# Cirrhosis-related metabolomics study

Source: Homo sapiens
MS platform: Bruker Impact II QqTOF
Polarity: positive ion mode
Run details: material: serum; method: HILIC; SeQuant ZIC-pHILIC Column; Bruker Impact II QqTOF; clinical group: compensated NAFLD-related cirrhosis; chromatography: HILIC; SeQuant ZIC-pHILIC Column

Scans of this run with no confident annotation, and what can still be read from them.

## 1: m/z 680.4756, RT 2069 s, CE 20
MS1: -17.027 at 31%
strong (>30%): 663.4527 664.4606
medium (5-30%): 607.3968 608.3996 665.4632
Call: Mass differences fit NH3 to 663.4527. Formula candidates: C35H70NO9S+ (100% of fragment height).

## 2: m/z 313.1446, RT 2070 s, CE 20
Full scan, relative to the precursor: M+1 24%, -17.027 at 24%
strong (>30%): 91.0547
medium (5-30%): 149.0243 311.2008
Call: Main product ions: 149.0243 C8H5O3+, 91.0547 C7H7+. [M+H]+ of C19H20O4; a weak lead is Benzyl butyl phthalate, CCCCOC(=O)c1ccccc1C(=O)OCc1ccccc1 or something close to it. Likely class: Benzene and substituted derivatives.
Possible structures for C19H20O4 [M+H]+ (probability): Benzyl butyl phthalate, CCCCOC(=O)c1ccccc1C(=O)OCc1ccccc1, p=58%; other, p=42%

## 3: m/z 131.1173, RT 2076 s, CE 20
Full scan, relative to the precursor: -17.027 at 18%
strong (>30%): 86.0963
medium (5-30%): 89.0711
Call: Mass differences fit C3H6 to 89.0711, CH3NO to 86.0963. C6H15N2O+; most likely C6H14N2O as [M+H]+. No structure assigned. A better scan would help confirm this.

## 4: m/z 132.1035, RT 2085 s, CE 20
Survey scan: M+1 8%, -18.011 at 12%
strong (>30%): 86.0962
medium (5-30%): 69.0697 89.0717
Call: C6H14NO2+; most likely C6H13NO2 as [M+H]+. No structure assigned. A better scan would help confirm this.
Possible structures for C6H13NO2 [M+H]+ (probability): Leucine, CC(C)CC(N)C(=O)O, p=12%; Isoleucine, CCC(C)C(N)C(=O)O, p=7%; other, p=81%

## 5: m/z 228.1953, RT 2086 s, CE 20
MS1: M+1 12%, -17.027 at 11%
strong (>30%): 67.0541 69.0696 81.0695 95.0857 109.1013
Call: Fragment formulas: 109.1013 C8H13+, 95.0857 C7H11+, 81.0695 C6H9+. C13H26NO2+; most likely C13H22O2 as [M+NH4]+. No structure assigned.
Possible structures for C13H22O2 [M+NH4]+ (probability): 1,5-Dimethyl-1-vinylhex-4-enyl propionate, C=CC(C)(CCC=C(C)C)OC(=O)CC, p=7%; 2-(2,2-dimethyl-6-methylidenecyclohexyl)ethyl acetate, C=C1CCCC(C)(C)C1CCOC(C)=O, p=4%; other, p=89%

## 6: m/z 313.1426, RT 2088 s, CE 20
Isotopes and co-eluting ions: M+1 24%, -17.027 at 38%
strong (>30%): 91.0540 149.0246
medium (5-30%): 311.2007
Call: [M+H]+ of C19H20O4; a weak lead is Benzyl butyl phthalate, CCCCOC(=O)c1ccccc1C(=O)OCc1ccccc1 or something close to it. A better scan would help confirm this.
Possible structures for C19H20O4 [M+H]+ (probability): Benzyl butyl phthalate, CCCCOC(=O)c1ccccc1C(=O)OCc1ccccc1, p=54%; 4-O-benzyl 1-O-butyl benzene-1,4-dicarboxylate, CCCCOC(=O)c1ccc(C(=O)OCc2ccccc2)cc1, p=4%; other, p=42%

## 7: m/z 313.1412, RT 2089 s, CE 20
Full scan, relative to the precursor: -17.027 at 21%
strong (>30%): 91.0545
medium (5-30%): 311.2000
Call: [M+H]+ of C19H20O4; a weak lead is Benzyl butyl phthalate, CCCCOC(=O)c1ccccc1C(=O)OCc1ccccc1 or something close to it. A better scan would help confirm this.
Possible structures for C19H20O4 [M+H]+ (probability): Benzyl butyl phthalate, CCCCOC(=O)c1ccccc1C(=O)OCc1ccccc1, p=54%; 4-O-benzyl 1-O-butyl benzene-1,4-dicarboxylate, CCCCOC(=O)c1ccc(C(=O)OCc2ccccc2)cc1, p=4%; other, p=42%

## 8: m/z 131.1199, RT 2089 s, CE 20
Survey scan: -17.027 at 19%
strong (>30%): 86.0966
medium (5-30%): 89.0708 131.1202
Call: C6H15N2O+; most likely C6H14N2O as [M+H]+. No structure assigned. A better scan would help confirm this.

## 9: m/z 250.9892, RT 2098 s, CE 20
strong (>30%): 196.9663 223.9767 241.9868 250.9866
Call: Reads as inorganic or metal-containing ion.

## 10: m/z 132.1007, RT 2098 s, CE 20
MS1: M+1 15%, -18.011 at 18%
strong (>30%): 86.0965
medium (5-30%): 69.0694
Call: Mass differences fit CH2O2 to 86.0965. Assigned ions: 86.0965 C5H12N+, 69.0694 C5H9+. C6H14NO2+; most likely C6H13NO2 as [M+H]+. No structure assigned.
Possible structures for C6H13NO2 [M+H]+ (probability): Isoleucine, CCC(C)C(N)C(=O)O, p=18%; Leucine, CC(C)CC(N)C(=O)O, p=8%; Norleucine, CCCCC(N)C(=O)O, p=5%; other, p=69%

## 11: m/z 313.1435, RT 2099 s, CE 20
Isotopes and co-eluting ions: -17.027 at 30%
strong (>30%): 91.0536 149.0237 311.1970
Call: Fragment formulas: 149.0237 C8H5O3+, 91.0536 C7H7+. [M+H]+ of C19H20O4; a weak lead is Benzyl butyl phthalate, CCCCOC(=O)c1ccccc1C(=O)OCc1ccccc1 or something close to it.
Possible structures for C19H20O4 [M+H]+ (probability): Benzyl butyl phthalate, CCCCOC(=O)c1ccccc1C(=O)OCc1ccccc1, p=58%; other, p=42%
